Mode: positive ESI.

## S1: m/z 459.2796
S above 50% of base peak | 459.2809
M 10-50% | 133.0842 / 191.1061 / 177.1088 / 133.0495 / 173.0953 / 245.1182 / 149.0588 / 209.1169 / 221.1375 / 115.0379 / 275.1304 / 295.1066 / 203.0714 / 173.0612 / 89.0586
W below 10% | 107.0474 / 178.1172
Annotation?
Best ion formula, uncertain: C20H43O11+. May be an in-source fragment. Elutes at 152 s.
Fragment ions: m/z 459.2809 C20H43O11+ (precursor); m/z 245.1182 C15H17O3+; m/z 221.1375 C10H21O5+; m/z 209.1169 C12H17O3+; m/z 203.0714 C12H11O3+; m/z 191.1061 C12H15O2+; m/z 173.0953 C12H13O+; m/z 149.0588 C9H9O2+; m/z 133.0495 C5H9O4+; m/z 115.0379 C5H7O3+; m/z 89.0586 C4H9O2+

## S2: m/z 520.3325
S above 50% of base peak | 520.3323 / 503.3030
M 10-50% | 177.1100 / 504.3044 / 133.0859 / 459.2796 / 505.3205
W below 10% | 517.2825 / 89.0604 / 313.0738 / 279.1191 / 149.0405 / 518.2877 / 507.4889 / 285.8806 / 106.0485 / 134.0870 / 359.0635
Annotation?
[M+NH4]+ of C22H46O12; probably undecaethylene glycol, OCCOCCOCCOCCOCCOCCOCCOCCOCCOCCOCCO or a near isomer. Elutes at 151 s.
Chance of each structure for C22H46O12 [M+NH4]+: undecaethylene glycol, OCCOCCOCCOCCOCCOCCOCCOCCOCCOCCOCCO: 0.43; not listed: 0.57
Fragment ions: m/z 520.3323 C22H50NO12+ (precursor); m/z 503.3030 C22H47O12+ loss of NH3; m/z 459.2796 C20H43O11+ loss of C2H7NO; m/z 133.0859 C6H13O3+; m/z 89.0604 C4H9O2+

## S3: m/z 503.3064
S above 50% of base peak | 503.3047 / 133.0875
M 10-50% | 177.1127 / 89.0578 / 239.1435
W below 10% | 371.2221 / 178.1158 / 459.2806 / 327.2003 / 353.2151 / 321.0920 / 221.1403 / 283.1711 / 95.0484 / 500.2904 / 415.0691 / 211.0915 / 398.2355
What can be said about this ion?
Composition C22H47O12+; not identified further. Elutes at 151 s.

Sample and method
Sample origin: Homo sapiens
Instrument: maXis
Preparation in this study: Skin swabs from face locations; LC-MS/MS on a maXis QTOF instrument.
Material: facial skin swab
Time: day 1, 8 hours after first use
Treatment: Colgate facial cleanser
Title: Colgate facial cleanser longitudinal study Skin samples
